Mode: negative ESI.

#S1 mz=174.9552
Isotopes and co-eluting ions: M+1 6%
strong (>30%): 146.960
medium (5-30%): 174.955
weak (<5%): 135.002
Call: Reads as inorganic or metal-containing ion. A better scan would help confirm this. RT 10.7 min. Energy setting: 21.5.

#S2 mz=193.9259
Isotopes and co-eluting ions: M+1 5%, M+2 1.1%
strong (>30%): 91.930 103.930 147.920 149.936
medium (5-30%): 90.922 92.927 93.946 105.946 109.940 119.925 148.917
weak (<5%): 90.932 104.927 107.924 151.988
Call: Reads as inorganic or metal-containing ion. RT 10.7 min. Energy setting: 21.5.

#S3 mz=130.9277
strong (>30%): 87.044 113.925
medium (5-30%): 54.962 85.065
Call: Reads as inorganic or metal-containing ion. A better scan would help confirm this. The spectrum may be mixed. RT 10.7 min. Energy setting: 21.5.

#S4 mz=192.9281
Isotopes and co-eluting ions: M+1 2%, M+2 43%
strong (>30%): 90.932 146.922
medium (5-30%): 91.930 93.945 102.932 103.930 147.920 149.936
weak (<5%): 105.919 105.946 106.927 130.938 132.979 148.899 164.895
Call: Reads as inorganic or metal-containing ion. RT 10.8 min. Energy setting: 21.5.

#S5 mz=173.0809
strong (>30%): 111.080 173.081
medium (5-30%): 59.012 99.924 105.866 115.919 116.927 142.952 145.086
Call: Reads as inorganic or metal-containing ion. A better scan would help confirm this. RT 10.7 min. Energy setting: 21.5.

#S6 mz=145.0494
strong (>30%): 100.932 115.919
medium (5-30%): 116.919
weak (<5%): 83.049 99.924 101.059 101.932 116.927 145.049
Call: Reads as inorganic or metal-containing ion. The spectrum may be mixed. RT 10.8 min. Energy setting: 21.5.

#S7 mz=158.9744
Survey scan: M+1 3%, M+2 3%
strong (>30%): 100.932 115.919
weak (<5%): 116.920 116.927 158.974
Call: Reads as inorganic or metal-containing ion. RT 10.7 min. Energy setting: 21.5.

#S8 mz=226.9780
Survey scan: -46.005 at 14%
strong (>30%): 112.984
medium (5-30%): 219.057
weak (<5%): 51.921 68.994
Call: Reads as inorganic or metal-containing ion. A better scan would help confirm this. RT 10.7 min. Energy setting: 21.5.

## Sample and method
Species: Solanum lycopersicum
Instrument: Thermo Q Exactive Plus Orbitrap
Strain: Moneymaker
Method: C30 reversed phase, negative mode
Extract: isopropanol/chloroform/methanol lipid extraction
Treatment: hypoxia (48 h waterlogging)
Material: roots
This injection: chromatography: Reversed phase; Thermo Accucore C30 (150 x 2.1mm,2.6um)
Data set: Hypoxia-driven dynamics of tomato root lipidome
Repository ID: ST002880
